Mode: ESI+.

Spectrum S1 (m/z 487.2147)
    163.039,13 = C9H7O3+
    325.197,8
    333.078,141 = C11H18NaO10+ loss of C10H18O
    335.094,101 = C11H20NaO10+ loss of C10H16O
    355.171,8
    457.206,7 = C20H34NaO10+ loss of CH2O
    487.214,999 = precursor
Annotation: Tentatively C=CC(C)(CCC=C(C)CO)OC1OC(COC2OCC(O)C(O)C2O)C(O)C(O)C1O or a related isomer (C21H36O11, [M+Na]+). Likely class: Fatty Acyls. Estimated probability 0.52. Retention 289 s.
Candidates for C21H36O11 [M+Na]+, with the chance of each: C=CC(C)(CCC=C(C)CO)OC1OC(COC2OCC(O)C(O)C2O)C(O)C(O)C1O: 17% | other: 83%

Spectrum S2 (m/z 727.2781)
    177.054,55 = C10H9O3+
    217.047,16 = C10H10NaO4+
    371.167,158 = C16H28NaO8+
    503.223,19
    521.233,34
    529.205,34 = C26H34NaO10+ loss of C6H14O7
    547.214,338 = C26H36NaO11+ loss of C6H12O6
    565.224,54
    709.263,16
    727.277,999 = precursor
Annotation: C32H48NaO17+; most likely C32H48O17 as [M+Na]+. No structure assigned. This scan alone may not settle the call. Estimated probability 0.89. Retention 289 s.

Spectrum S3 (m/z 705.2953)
    123.117,194 = C9H15+
    149.059,129 = C9H9O2+
    151.112,58 = C10H15O+
    159.044,42 = C10H7O2+
    167.070,62 = C9H11O3+
    169.122,222 = C10H17O2+
    175.039,41 = C10H7O3+
    177.054,999 = C10H9O3+
    187.133,233 = C10H19O3+
    195.065,146 = C10H11O4+
    299.165,50 = C19H23O3+
    327.159,253 = C20H23O4+
    345.169,608 = C20H25O5+
    363.179,78
Annotation: Tentative composition C32H49O17+. Estimated probability 0.84. Retention 290 s.

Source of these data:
Species: Gardenia jasminoides
Instrument: Orbitrap Fusion
Setting: botanical garden, adult live plants
Material: flower
Title: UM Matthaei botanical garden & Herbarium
